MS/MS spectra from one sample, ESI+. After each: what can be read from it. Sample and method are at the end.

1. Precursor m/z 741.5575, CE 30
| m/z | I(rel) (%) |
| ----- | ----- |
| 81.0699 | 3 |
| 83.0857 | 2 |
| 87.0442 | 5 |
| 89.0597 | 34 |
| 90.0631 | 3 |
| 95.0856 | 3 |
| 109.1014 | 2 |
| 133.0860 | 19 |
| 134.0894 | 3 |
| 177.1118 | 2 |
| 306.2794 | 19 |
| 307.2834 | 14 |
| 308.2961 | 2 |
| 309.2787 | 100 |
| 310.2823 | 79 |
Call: C38H78NO12+; most likely C38H74O12 as [M+NH4]+. No structure assigned. The selected precursor is its M+1 isotope peak. RT = 363 s

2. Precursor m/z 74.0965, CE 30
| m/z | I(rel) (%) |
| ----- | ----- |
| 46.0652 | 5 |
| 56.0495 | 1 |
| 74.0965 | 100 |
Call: Ion formula C4H12N+; adduct and structure open. Class: Organonitrogen compounds. The spectrum may be mixed. RT = 363 s.
Annotated peaks: 46.0652 = C2H8N+ (loss of C2H4); 74.0965 = C4H12N+ precursor

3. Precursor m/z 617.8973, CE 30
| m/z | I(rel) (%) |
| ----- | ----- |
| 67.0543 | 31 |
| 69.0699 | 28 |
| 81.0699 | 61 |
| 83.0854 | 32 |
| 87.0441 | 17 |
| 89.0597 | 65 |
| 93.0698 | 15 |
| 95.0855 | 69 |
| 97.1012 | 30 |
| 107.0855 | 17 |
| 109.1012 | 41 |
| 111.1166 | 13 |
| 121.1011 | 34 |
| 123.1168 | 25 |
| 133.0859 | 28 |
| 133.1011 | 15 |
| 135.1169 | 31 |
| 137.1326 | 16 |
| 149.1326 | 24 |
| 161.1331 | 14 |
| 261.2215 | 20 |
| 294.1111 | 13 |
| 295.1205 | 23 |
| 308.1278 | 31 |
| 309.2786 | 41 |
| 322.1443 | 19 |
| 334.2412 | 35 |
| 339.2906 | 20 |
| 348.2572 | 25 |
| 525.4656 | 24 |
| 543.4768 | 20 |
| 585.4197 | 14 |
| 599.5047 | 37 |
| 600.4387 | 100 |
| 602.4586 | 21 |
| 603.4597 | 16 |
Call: Low-mass fragments fit 149.1326 C11H17+, 137.1326 C10H17+, 135.1169 C10H15+, 133.1011 C10H13+, 133.0859 C6H13O3+, 123.1168 C9H15+, 121.1011 C9H13+, 111.1166 C8H15+, 109.1012 C8H13+, 107.0855 C8H11+, 97.1012 C7H13+, 95.0855 C7H11+, 93.0698 C7H9+, 89.0597 C4H9O2+, 87.0441 C4H7O2+, 83.0854 C6H11+, 81.0699 C6H9+, 69.0699 C5H9+, 67.0543 C5H7+. No formula scored well. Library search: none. The spectrum may be mixed. RT = 364 s

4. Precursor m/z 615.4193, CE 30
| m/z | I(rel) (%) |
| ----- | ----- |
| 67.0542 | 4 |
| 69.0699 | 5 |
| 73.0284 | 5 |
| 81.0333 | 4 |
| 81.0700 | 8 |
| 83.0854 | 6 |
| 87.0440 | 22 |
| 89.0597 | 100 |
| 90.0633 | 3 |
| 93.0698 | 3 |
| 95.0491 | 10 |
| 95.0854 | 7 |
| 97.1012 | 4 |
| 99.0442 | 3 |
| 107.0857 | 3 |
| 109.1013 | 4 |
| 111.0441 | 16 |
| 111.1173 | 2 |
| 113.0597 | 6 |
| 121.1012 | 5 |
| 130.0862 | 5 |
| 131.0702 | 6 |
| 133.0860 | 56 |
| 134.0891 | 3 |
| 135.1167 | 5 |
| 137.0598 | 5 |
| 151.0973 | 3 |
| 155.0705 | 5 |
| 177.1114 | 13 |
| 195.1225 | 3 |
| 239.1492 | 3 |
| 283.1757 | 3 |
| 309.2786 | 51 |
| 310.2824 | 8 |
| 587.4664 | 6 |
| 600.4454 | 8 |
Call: Low-mass fragments fit 155.0705 C8H11O3+, 137.0598 C8H9O2+, 135.1167 C10H15+, 133.0860 C6H13O3+, 131.0702 C6H11O3+, 113.0597 C6H9O2+, 111.0441 C6H7O2+, 95.0854 C7H11+, 95.0491 C6H7O+, 89.0597 C4H9O2+, 87.0440 C4H7O2+, 83.0854 C6H11+, 81.0700 C6H9+, 73.0284 C3H5O2+, 69.0699 C5H9+. No formula scored well. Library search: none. RT = 364 s

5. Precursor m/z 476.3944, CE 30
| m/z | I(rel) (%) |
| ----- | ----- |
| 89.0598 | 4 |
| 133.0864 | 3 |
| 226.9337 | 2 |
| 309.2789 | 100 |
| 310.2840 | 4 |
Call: Ion formula C26H54NO6+; adduct and structure open. Some main peaks are unassigned, so the spectrum may be mixed. RT = 365 s

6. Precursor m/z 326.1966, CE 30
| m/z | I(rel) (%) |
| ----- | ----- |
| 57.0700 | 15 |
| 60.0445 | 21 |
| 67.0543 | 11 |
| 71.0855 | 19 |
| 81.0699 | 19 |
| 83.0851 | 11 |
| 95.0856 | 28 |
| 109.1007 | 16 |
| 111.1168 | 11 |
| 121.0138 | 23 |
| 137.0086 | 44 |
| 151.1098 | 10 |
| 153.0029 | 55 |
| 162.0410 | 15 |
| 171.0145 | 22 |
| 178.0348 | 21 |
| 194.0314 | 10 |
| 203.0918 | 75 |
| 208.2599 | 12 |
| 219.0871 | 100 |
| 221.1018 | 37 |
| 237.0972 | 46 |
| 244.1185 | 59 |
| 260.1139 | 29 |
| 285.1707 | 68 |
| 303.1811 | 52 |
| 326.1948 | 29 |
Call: Low-mass fragments fit 162.0410 C6H4N5O+, 111.1168 C8H15+, 95.0856 C7H11+, 83.0851 C6H11+, 81.0699 C6H9+, 71.0855 C5H11+, 67.0543 C5H7+, 60.0445 C2H6NO+, 57.0700 C4H9+. No formula scored well. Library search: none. RT = 365 s

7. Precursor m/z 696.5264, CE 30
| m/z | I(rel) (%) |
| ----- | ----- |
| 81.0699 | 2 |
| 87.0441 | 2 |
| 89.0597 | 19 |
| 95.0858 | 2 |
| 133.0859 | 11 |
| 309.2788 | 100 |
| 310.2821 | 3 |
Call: Tentatively CCCCCCCCC=CCCCCCCCC(=O)OCCOCCOCCOCCOCCOCCOCCOCCOCCO or a related isomer (C36H70O11, [M+NH4]+). Class: Fatty Acyls. RT = 365 s.
Annotated peaks: 89.0597 = C4H9O2+; 133.0859 = C6H13O3+; 309.2788 = C20H37O2+
Candidates for C36H70O11 [M+NH4]+, with the chance of each: CCCCCCCCC=CCCCCCCCC(=O)OCCOCCOCCOCCOCCOCCOCCOCCOCCO: 0.65; something else: 0.35

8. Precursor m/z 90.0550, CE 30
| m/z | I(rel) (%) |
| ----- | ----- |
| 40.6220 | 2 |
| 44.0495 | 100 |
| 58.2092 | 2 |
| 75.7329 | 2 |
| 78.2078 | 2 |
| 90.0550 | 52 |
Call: C3H8NO2+; most likely C3H7NO2 as [M+H]+. No structure assigned. Class: Carboxylic acids and derivatives. This scan alone may not settle the call. The spectrum may be mixed. RT = 365 s.
Annotated peaks: 44.0495 = C2H6N+ (loss of CH2O2); 90.0550 = C3H8NO2+ precursor
Candidates for C3H7NO2 [M+H]+, with the chance of each: Alanine, CC(N)C(=O)O: 0.46; Sarcosine, CNCC(=O)O: 0.12; something else: 0.42

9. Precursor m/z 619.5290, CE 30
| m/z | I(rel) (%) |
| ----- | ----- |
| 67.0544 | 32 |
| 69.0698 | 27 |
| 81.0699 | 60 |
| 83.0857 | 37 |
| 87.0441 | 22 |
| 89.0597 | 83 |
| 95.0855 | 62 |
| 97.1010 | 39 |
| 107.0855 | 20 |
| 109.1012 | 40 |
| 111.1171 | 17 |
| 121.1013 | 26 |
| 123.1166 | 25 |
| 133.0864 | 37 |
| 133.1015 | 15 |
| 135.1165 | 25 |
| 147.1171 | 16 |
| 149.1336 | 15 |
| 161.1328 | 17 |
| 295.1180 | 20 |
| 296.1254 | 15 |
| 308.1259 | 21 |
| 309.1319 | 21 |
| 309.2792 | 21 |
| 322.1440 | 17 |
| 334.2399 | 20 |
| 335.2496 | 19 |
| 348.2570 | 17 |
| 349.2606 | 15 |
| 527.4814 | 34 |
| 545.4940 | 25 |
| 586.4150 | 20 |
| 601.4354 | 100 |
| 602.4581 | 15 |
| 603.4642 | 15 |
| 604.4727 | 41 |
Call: Best ion formula, uncertain: C39H71O5+. This spectrum alone may not be enough to confirm it. The spectrum may be mixed. RT = 366 s.
Annotated peaks: 67.0544 = C5H7+; 69.0698 = C5H9+; 81.0699 = C6H9+; 83.0857 = C6H11+; 87.0441 = C4H7O2+; 95.0855 = C7H11+; 97.1010 = C7H13+; 107.0855 = C8H11+; 109.1012 = C8H13+; 111.1171 = C8H15+; 121.1013 = C9H13+; 123.1166 = C9H15+; 133.1015 = C10H13+; 135.1165 = C10H15+; 147.1171 = C11H15+; 161.1328 = C12H17+; 309.2792 = C20H37O2+; 527.4814 = C36H63O2+ (loss of C3H8O3); 545.4940 = C36H65O3+ (loss of C3H6O2)

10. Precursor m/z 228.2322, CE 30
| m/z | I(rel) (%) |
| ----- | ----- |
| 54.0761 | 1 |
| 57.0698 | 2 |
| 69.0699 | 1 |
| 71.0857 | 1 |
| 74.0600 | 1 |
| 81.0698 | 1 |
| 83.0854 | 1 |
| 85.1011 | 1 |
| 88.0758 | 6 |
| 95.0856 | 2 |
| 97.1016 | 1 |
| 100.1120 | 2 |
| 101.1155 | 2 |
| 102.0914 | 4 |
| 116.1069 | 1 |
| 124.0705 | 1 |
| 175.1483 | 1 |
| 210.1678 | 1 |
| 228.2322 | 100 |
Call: Likely Tetradecanamide, CCCCCCCCCCCCCC(N)=O or a close isomer (C14H29NO, [M+H]+). Class: Fatty Acyls. RT = 367 s.
Annotated peaks: 57.0698 = C4H9+; 69.0699 = C5H9+; 71.0857 = C5H11+; 74.0600 = C3H8NO+; 81.0698 = C6H9+; 83.0854 = C6H11+; 85.1011 = C6H13+; 88.0758 = C4H10NO+; 95.0856 = C7H11+; 97.1016 = C7H13+; 100.1120 = C6H14N+; 102.0914 = C5H12NO+; 116.1069 = C6H14NO+; 228.2322 = C14H30NO+ precursor
Candidates for C14H29NO [M+H]+, with the chance of each: Tetradecanamide, CCCCCCCCCCCCCC(N)=O: 0.77; something else: 0.23

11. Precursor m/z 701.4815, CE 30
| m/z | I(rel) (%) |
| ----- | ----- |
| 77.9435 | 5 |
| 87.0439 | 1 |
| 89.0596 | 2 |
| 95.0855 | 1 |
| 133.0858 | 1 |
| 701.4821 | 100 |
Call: Ion formula C36H70NaO11+; adduct and structure open. Another ion of the same compound would help confirm this. RT = 367 s

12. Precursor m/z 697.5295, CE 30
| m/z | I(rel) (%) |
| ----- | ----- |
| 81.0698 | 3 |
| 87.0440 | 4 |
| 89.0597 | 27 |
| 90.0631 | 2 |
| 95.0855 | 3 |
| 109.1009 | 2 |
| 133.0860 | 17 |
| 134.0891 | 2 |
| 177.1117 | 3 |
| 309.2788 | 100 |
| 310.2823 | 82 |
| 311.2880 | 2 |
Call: Tentatively CCCCCCCCC=CCCCCCCCC(=O)OCCOCCOCCOCCOCCOCCOCCOCCOCCO or a related isomer (C36H70O11, [M+NH4]+). Class: Fatty Acyls. The selected precursor is its M+1 isotope peak. RT = 367 s

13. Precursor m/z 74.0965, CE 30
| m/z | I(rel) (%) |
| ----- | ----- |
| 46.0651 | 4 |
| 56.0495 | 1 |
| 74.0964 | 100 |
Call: Ion formula C4H12N+; adduct and structure open. Class: Organonitrogen compounds. The spectrum may be mixed. RT = 368 s.
Annotated peaks: 46.0651 = C2H8N+ (loss of C2H4); 74.0964 = C4H12N+ precursor

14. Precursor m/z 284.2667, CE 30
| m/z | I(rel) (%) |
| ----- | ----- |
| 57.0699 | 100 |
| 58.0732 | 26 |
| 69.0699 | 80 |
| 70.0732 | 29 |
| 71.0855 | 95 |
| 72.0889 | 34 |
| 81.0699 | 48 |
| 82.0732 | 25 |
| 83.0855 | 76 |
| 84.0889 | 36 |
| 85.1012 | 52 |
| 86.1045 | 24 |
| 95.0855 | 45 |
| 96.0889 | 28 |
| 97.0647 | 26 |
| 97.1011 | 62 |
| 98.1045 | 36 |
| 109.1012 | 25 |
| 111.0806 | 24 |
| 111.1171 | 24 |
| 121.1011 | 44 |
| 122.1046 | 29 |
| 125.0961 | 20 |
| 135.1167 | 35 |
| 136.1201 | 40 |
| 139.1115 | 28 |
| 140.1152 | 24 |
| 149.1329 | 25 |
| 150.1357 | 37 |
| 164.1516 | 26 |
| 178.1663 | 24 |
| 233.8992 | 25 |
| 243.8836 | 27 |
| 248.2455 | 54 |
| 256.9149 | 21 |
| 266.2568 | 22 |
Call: Ion formula C18H35O2+; adduct and structure open. The selected precursor is its M+1 isotope peak. RT = 368 s

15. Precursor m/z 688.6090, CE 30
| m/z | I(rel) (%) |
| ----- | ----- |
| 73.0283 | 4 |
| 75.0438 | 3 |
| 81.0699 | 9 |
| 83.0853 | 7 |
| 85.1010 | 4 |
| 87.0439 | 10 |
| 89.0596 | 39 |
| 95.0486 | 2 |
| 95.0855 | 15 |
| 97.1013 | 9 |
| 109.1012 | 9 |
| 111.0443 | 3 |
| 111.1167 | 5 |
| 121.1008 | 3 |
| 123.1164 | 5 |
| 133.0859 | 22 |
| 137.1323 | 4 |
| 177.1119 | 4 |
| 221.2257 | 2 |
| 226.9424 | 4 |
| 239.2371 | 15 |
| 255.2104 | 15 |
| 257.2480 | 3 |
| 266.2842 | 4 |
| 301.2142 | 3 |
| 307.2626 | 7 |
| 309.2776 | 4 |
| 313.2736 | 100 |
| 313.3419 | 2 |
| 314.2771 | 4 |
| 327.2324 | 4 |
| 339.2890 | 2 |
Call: Best ion formula, uncertain: C40H82NO7+. RT = 369 s.
Annotated peaks: 73.0283 = C3H5O2+; 81.0699 = C6H9+; 83.0853 = C6H11+; 85.1010 = C6H13+; 87.0439 = C4H7O2+; 95.0855 = C7H11+; 97.1013 = C7H13+; 109.1012 = C8H13+; 111.1167 = C8H15+; 123.1164 = C9H15+; 137.1323 = C10H17+; 239.2371 = C16H31O+; 255.2104 = C19H27+; 307.2626 = C20H35O2+; 313.2736 = C19H37O3+
Candidates for C40H78O7 [M+NH4]+, with the chance of each: CCCCCCCCCCCCCCCC(=O)OCC(COCCOCCOC)OC(=O)CCCCCCCCCCCCCCC: 0.09; CCCCCCCCCCCCCCCCCC(=O)OCC(O)COCC(O)COC(=O)CCCCCCCCCCCCCCC (in silico): 0.04; CCCCCCCCCCCCCCCCCC(=O)OCC(CO)OC(CO)COC(=O)CCCCCCCCCCCCCCC: 0.04; something else: 0.83

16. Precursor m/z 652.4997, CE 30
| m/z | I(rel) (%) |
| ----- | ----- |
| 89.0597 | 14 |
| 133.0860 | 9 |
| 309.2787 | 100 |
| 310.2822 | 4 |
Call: Tentatively CCCCCCCCC=CCCCCCCCC(=O)OCCOCCOCCOCCOCCOCCOCCOCCO or a related isomer (C34H66O10, [M+NH4]+). RT = 369 s.
Annotated peaks: 309.2787 = C20H37O2+
Candidates for C34H66O10 [M+NH4]+, with the chance of each: CCCCCCCCC=CCCCCCCCC(=O)OCCOCCOCCOCCOCCOCCOCCOCCO: 0.59; something else: 0.41

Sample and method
Species: Lacticaseibacillus casei
MS platform: Thermo Orbitrap Exploris 120
Sample: dose: 1.5 mM; medium: MRS; material: bacterial cells; treatment: hydrogen peroxide oxidative stress; method: positive ion mode, reversed phase; genotype: wild type; time: 2 hours
Dataset: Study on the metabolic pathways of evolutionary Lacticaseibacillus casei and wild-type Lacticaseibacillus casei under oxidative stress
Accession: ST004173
